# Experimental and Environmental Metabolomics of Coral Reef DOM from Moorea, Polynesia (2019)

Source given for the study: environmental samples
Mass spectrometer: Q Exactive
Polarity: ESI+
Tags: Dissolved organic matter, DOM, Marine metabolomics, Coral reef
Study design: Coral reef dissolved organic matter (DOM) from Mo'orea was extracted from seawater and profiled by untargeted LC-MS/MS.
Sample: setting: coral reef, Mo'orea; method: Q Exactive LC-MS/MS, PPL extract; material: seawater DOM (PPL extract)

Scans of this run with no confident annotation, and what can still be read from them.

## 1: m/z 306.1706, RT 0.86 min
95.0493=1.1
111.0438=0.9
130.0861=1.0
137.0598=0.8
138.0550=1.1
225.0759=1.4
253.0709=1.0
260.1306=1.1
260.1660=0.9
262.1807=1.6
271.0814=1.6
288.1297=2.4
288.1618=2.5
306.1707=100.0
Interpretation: Composition C17H24NO4+; not identified further. This scan alone may not settle the call.
Assigned peaks: 95.0493 C6H7O+; 111.0438 C6H7O2+; 130.0861 C6H12NO2+; 137.0598 C8H9O2+; 138.0550 C7H8NO2+; 262.1807 C16H24NO2+; 306.1707 precursor

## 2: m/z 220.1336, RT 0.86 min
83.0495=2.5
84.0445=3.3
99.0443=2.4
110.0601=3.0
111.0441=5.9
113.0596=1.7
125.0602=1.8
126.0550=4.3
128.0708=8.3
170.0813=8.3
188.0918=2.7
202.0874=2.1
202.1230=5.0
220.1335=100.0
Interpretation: Likely formula C13H17NO2 ([M+H]+, ion C13H18NO2+).
Assigned peaks: 83.0495 C5H7O+; 84.0445 C4H6NO+; 99.0443 C5H7O2+; 110.0601 C6H8NO+; 111.0441 C6H7O2+; 113.0596 C6H9O2+; 125.0602 C7H9O2+; 126.0550 C6H8NO2+; 128.0708 C6H10NO2+; 202.1230 C13H16NO+; 220.1335 precursor

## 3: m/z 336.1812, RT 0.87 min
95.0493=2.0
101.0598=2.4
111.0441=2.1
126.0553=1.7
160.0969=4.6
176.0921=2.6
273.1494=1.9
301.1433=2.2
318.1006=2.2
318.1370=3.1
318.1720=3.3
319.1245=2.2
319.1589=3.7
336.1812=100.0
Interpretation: Composition C18H26NO5+; not identified further. This scan alone may not settle the call.
Candidates for C18H22O5 [M+NH4]+, with the chance of each: Zearalenone, CC1CCCC(=O)CCCC=Cc2cc(O)cc(O)c2C(=O)O1 (21%); Eurycolactone D, CC1CC(=O)C2(C)C1=CC(=O)C1(C)C3C(=O)OC(C3C)C(O)C21 (6%); none of these (73%)
Assigned peaks: 95.0493 C6H7O+; 101.0598 C5H9O2+; 111.0441 C6H7O2+; 126.0553 C6H8NO2+; 160.0969 C7H14NO3+; 176.0921 C7H14NO4+; 273.1494 C17H21O3+; 301.1433 C18H21O4+; 336.1812 precursor
